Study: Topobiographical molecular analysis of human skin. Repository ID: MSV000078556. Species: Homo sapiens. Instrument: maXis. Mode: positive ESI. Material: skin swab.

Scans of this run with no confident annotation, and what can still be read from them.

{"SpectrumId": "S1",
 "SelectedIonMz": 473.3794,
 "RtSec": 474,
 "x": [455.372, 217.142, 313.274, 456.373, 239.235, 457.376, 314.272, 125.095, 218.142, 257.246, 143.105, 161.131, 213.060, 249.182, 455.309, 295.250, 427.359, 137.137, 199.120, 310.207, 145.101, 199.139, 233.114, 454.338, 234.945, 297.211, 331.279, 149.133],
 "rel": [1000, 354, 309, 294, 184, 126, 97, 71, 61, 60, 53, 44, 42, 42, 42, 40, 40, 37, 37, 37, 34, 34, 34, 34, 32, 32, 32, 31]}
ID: Best ion formula, uncertain: C27H53O6+.
Annotated peaks: 455.372 C27H51O5+ loss of H2O; 313.274 C19H37O3+; 257.246 C16H33O2+; 249.182 C16H25O2+; 239.235 C16H31O+; 217.142 C11H21O4+; 161.131 C12H17+; 143.105 C8H15O2+; 125.095 C8H13O+

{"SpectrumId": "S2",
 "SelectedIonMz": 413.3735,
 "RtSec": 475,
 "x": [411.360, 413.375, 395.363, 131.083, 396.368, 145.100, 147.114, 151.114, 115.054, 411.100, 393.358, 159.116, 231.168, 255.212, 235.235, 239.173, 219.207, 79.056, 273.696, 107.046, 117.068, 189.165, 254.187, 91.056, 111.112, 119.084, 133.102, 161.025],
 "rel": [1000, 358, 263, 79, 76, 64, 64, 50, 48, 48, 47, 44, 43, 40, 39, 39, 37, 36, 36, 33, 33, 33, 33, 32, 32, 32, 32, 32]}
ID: Best ion formula, uncertain: C29H49O+. A better scan would help confirm this.

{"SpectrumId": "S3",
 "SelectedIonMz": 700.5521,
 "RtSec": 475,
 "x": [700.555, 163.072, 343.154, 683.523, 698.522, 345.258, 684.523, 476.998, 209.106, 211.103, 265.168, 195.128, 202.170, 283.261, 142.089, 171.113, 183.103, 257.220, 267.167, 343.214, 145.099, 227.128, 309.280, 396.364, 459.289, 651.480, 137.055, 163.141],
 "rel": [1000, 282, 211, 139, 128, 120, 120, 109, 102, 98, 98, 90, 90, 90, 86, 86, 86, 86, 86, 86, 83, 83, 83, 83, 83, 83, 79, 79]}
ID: Best ion formula, uncertain: C36H78NO11+. A better scan would help confirm this.

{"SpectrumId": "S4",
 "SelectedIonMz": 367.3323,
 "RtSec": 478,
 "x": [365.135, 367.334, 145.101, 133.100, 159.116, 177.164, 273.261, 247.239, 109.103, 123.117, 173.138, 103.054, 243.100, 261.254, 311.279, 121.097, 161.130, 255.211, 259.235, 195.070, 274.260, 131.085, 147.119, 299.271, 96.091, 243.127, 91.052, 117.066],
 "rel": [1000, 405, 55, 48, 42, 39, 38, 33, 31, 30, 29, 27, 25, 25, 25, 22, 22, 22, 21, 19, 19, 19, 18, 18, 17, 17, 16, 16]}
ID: Best ion formula, uncertain: C27H43+. A better scan would help confirm this. Some main peaks are unassigned, so the spectrum may be mixed.

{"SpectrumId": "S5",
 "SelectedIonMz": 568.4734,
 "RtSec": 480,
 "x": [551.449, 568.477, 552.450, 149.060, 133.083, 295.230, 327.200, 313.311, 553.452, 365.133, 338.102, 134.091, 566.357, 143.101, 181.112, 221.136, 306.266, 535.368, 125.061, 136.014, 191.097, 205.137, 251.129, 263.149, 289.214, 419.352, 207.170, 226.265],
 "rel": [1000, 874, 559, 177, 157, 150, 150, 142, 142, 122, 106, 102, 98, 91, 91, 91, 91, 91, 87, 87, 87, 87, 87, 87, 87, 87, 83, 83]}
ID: The ion is C30H66NO8+. Likely class: Organooxygen compounds. A better scan would help confirm this. Estimated probability 0.90.
Annotated peaks: 568.477 C30H66NO8+ precursor; 552.450 C29H62NO8+ loss of CH4; 551.449 C30H63O8+ loss of NH3; 327.200 C14H31O8+; 289.214 C19H29O2+; 263.149 C12H23O6+; 149.060 C9H9O2+; 125.061 C7H9O2+

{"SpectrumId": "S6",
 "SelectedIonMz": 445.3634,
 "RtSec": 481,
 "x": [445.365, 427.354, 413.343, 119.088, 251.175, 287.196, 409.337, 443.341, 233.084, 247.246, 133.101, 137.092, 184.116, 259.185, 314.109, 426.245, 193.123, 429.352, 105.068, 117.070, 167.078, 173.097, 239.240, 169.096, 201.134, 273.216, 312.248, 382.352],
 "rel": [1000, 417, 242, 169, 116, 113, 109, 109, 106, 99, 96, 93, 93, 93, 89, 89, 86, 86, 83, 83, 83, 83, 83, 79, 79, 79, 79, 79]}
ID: Best ion formula, uncertain: C29H49O3+. A better scan would help confirm this.

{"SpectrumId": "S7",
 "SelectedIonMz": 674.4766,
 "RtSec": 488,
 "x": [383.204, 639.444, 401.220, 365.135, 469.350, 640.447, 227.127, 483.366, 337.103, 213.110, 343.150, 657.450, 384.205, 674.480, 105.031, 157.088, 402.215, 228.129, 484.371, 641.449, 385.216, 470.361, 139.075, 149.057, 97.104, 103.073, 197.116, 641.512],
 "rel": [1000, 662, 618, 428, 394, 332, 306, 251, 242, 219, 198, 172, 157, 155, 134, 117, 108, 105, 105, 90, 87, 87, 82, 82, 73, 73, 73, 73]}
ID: Best ion formula, uncertain: C36H68NO10+. A better scan would help confirm this. Estimated probability 0.78.
Annotated peaks: 674.480 C36H68NO10+ precursor; 657.450 C36H65O10+ loss of NH3; 639.444 C36H63O9+ loss of H2O + NH3; 483.366 C28H51O6+; 469.350 C27H49O6+; 385.216 C20H33O7+; 227.127 C12H19O4+; 213.110 C11H17O4+; 197.116 C11H17O3+; 139.075 C8H11O2+; 105.031 C7H5O+; 103.073 C5H11O2+

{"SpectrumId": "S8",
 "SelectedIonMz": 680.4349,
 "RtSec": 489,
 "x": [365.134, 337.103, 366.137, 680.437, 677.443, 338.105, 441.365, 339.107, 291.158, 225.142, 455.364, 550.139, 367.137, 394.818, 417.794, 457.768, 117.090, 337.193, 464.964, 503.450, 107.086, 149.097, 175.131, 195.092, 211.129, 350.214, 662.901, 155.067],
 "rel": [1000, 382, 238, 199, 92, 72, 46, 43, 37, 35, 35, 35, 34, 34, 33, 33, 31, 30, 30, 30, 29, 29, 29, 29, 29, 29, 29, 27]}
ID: Likely formula C37H58O10 ([M+NH4]+, ion C37H62NO10+). A better scan would help confirm this. Estimated probability 0.75.
